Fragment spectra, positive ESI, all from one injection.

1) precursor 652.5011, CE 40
strong (>30%): 309.2793 [C20H37O2+]
medium (5-30%): 89.0600
weak (<5%): 69.0699 81.0699 83.0856 95.0855 97.1013 133.0862
-> [M+NH4]+ of C34H66O10; a weak lead is CCCCCCCCC=CCCCCCCCC(=O)OCCOCCOCCOCCOCCOCCOCCOCCO or something close to it. Likely class: Fatty Acyls. Confidence 0.58.
Ranked candidates for C34H66O10 [M+NH4]+: 0.58 CCCCCCCCC=CCCCCCCCC(=O)OCCOCCOCCOCCOCCOCCOCCOCCO | 0.42 other

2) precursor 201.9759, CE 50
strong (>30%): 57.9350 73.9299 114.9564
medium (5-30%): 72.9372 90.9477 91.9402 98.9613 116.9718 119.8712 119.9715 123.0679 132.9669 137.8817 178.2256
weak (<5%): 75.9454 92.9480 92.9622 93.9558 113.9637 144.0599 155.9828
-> Reads as inorganic or metal-containing ion. Confidence 0.80.

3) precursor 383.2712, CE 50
strong (>30%): 159.0207 [C6H8O3P+]
medium (5-30%): 173.0785
weak (<5%): 57.0699 79.0544 80.9478 218.9052
-> Tentative composition C22H40O3P+. Confidence 0.56.
Ranked candidates for C22H39O3P [M+H]+: 0.16 dioctoxyphosphorylbenzene, CCCCCCCCOP(=O)(OCCCCCCCC)c1ccccc1 | 0.08 bis(6-methylheptoxy)phosphorylbenzene, CC(C)CCCCCOP(=O)(OCCCCCC(C)C)c1ccccc1 | 0.05 bis(6-methylheptyl) phenyl phosphite, CC(C)CCCCCOP(OCCCCCC(C)C)Oc1ccccc1 | 0.04 dioctyl phenyl phosphite, CCCCCCCCOP(OCCCCCCCC)Oc1ccccc1 | 0.04 hexadecyl phenyl hydrogen phosphite, CCCCCCCCCCCCCCCCOP(O)Oc1ccccc1 | 0.63 other

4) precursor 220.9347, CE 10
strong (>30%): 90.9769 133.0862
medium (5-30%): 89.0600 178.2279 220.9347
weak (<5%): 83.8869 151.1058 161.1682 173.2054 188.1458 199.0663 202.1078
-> Reads as inorganic or metal-containing ion. A better scan would help confirm this. Confidence 0.78.

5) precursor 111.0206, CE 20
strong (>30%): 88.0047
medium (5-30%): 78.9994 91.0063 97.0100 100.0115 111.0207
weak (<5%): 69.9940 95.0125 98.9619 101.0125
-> Reads as inorganic or metal-containing ion. A better scan would help confirm this. Confidence 0.58.

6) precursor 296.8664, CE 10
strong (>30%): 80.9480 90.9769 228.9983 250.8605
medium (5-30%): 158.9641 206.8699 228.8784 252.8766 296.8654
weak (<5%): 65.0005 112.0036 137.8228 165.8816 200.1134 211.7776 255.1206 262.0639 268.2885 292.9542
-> Reads as inorganic or metal-containing ion. Confidence 0.80.

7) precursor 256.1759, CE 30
strong (>30%): 89.0599 [C4H9O2+] 133.0860 [C6H13O3+]
medium (5-30%): 115.9640 229.0362 233.8998
weak (<5%): 99.0847 107.0702 111.0677 114.0664 146.8949 178.1297 179.8876 188.9483 211.0255 214.0414 232.0732 239.1495 [C10H23O6+ (NH3 lost)]
-> Tentative composition C10H26NO6+. This spectrum alone may not be enough to confirm it. Confidence 0.66.
Ranked candidates for C10H22O6 [M+NH4]+: 0.36 pentaethylene glycol, OCCOCCOCCOCCOCCO | 0.64 other

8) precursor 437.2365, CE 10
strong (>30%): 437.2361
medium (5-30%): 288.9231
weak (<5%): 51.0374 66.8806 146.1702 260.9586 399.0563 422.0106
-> Tentative composition C18H38NaO10+. This ion alone may not settle the call.

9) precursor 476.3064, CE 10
strong (>30%): 459.2806 [C20H43O11+ (NH3 lost)] 476.3071 [precursor]
medium (5-30%): 177.1119 [C8H17O4+ (*CCOCCOCCOCCO)] 272.7916 425.9222 430.0835
weak (<5%): 56.9772 84.0042 127.9081 156.0620 190.8727 223.1669 450.7803 452.8629
-> Likely decaethylene glycol, OCCOCCOCCOCCOCCOCCOCCOCCOCCOCCO (C20H42O11, [M+NH4]+). Likely class: Organooxygen compounds. A better scan would help confirm this. Confidence 0.80.
Ranked candidates for C20H42O11 [M+NH4]+: 0.80 decaethylene glycol, OCCOCCOCCOCCOCCOCCOCCOCCOCCOCCO | 0.03 COC(COCCOCCOCCOCCOCCOCCOCCOCCO)OC | 0.17 other

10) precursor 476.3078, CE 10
strong (>30%): 459.2803 [C20H43O11+ (NH3 lost)] 476.3069 [precursor]
medium (5-30%): 133.0862 [C6H13O3+ (*CCOCCOCCO)]
weak (<5%): 61.0558 66.9796 68.9504 85.8632 121.1321 177.1120 [C8H17O4+ (*CCOCCOCCOCCO)] 178.1988 193.1284 243.7511 276.9746 404.8500
-> Likely decaethylene glycol, OCCOCCOCCOCCOCCOCCOCCOCCOCCOCCO (C20H42O11, [M+NH4]+). Likely class: Organooxygen compounds. A better scan would help confirm this. Confidence 0.78.
Ranked candidates for C20H42O11 [M+NH4]+: 0.78 decaethylene glycol, OCCOCCOCCOCCOCCOCCOCCOCCOCCOCCO | 0.03 COC(COCCOCCOCCOCCOCCOCCOCCOCCO)OC | 0.19 other

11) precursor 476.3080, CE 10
strong (>30%): 459.2811 [C20H43O11+ (NH3 lost)] 476.3073 [precursor]
weak (<5%): 54.0260 56.9129 56.9934 93.9974 133.0862 [C6H13O3+ (*CCOCCOCCO)] 206.0547 246.0258 438.8428
-> Likely decaethylene glycol, OCCOCCOCCOCCOCCOCCOCCOCCOCCOCCO (C20H42O11, [M+NH4]+). Likely class: Organooxygen compounds. A better scan would help confirm this. Confidence 0.76.
Ranked candidates for C20H42O11 [M+NH4]+: 0.76 decaethylene glycol, OCCOCCOCCOCCOCCOCCOCCOCCOCCOCCO | 0.03 COC(COCCOCCOCCOCCOCCOCCOCCOCCO)OC | 0.21 other

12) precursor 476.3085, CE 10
strong (>30%): 459.2809 [C20H43O11+ (NH3 lost)] 476.3075 [precursor]
medium (5-30%): 133.0859 [C6H13O3+] 444.4911 453.1120
weak (<5%): 56.9047 63.9059 98.1297 99.1076 125.8715 171.0733 171.9526 177.1124 [C8H17O4+] 262.2018 283.1752 [C12H27O7+] 285.1891 293.3016 308.2354 320.7638 346.8708 347.9796 400.9377 454.1017
-> [M+NH4]+ of C20H42O11; best candidate, uncertain: decaethylene glycol, OCCOCCOCCOCCOCCOCCOCCOCCOCCOCCO. A better scan would help confirm this. Confidence 0.69.
Ranked candidates for C20H42O11 [M+NH4]+: 0.69 decaethylene glycol, OCCOCCOCCOCCOCCOCCOCCOCCOCCOCCO | 0.31 other

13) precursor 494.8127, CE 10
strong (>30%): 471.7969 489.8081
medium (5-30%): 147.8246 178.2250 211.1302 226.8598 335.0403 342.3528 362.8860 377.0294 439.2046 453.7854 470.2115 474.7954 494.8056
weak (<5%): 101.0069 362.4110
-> Reads as inorganic or metal-containing ion. Confidence 0.80.

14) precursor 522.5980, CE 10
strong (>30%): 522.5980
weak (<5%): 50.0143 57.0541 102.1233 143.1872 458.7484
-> Tentative composition C36H76N+.

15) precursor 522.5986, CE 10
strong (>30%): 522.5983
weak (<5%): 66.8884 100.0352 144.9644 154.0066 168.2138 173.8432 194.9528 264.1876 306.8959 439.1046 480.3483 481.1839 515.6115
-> Tentative composition C36H76N+. A better scan would help confirm this.

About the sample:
Study organism: Homo sapiens
Title: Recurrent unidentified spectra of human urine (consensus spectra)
